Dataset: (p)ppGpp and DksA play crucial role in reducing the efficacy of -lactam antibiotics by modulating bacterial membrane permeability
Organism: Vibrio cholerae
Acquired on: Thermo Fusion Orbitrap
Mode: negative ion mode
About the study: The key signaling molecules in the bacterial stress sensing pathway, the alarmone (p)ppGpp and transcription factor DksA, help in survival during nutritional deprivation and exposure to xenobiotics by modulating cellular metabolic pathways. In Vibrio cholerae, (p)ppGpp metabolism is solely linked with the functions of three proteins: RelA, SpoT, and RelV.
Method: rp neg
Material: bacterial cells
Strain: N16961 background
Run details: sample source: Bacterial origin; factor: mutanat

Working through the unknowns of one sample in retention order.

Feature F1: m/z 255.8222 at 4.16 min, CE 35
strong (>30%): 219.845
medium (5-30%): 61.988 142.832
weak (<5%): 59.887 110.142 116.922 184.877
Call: Likely inorganic or metal-containing ion. A better scan would help confirm this.

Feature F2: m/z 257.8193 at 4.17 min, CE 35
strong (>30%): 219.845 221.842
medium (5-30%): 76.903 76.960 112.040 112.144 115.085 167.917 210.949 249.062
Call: Likely inorganic or metal-containing ion. The spectrum may be mixed.

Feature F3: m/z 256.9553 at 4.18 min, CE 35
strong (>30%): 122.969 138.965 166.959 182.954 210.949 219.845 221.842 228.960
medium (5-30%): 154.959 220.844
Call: Likely inorganic or metal-containing ion. The spectrum may be mixed.

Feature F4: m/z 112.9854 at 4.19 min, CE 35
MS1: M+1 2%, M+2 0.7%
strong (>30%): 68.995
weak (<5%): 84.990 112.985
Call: [M-H]- of C2HF3O2, probably Trifluoroacetic acid, O=C(O)C(F)(F)F. Likely class: Carboxylic acids and derivatives.
Chance of each structure for C2HF3O2 [M-H]-: 0.81 Trifluoroacetic acid, O=C(O)C(F)(F)F; 0.19 none of these
Fragment ions: 68.995 = CF3- (loss of CO2); 112.985 = C2F3O2- precursor

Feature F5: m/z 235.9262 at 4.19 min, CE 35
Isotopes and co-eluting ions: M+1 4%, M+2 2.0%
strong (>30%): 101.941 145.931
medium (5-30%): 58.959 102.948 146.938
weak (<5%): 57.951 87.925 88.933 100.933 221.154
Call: Likely inorganic or metal-containing ion.

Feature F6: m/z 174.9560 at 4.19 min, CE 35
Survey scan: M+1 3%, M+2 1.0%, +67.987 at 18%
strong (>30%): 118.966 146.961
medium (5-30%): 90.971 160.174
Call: Reads as calcium adduct ion (CaC3H3O6-).

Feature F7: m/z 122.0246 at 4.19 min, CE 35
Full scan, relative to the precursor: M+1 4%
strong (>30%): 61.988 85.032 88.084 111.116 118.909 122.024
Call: Ion formula probably C6H4NO2-. A better scan would help confirm this. Some main peaks are unassigned, so the spectrum may be mixed.

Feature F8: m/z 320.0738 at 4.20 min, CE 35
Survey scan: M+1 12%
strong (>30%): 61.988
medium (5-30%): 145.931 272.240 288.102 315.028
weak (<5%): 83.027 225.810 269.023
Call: Candidate ion formulas, none certain: C10H14N3O9- (38% of fragment height).

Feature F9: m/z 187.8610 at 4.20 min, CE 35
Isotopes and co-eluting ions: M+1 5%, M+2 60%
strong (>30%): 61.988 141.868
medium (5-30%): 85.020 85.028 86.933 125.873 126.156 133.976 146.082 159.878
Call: Likely inorganic or metal-containing ion. A better scan would help confirm this.

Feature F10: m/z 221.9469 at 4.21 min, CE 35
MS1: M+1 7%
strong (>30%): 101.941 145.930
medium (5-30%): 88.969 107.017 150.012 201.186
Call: Likely inorganic or metal-containing ion.

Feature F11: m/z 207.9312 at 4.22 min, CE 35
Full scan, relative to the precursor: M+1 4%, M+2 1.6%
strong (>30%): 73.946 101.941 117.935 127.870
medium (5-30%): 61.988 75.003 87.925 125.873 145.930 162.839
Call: Likely inorganic or metal-containing ion.

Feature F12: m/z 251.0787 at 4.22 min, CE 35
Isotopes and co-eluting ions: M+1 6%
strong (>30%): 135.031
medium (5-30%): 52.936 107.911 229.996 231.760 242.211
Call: The ion is C10H11N4O4-. A better scan would help confirm this. Some main peaks are unassigned, so the spectrum may be mixed.

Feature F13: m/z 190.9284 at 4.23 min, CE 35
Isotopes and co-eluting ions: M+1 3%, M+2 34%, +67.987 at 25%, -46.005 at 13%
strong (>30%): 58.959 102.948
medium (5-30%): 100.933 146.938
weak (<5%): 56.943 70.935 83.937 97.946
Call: Likely inorganic or metal-containing ion.

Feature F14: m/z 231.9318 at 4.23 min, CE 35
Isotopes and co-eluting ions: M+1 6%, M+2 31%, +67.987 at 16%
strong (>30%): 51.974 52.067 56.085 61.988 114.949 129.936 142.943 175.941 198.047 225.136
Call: Likely inorganic or metal-containing ion. A better scan would help confirm this.

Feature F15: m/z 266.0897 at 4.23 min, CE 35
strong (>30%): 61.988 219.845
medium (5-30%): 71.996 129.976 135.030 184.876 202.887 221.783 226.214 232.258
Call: The ion is C10H12N5O4-. A better scan would help confirm this. Some main peaks are unassigned, so the spectrum may be mixed. The spectrum may be mixed.
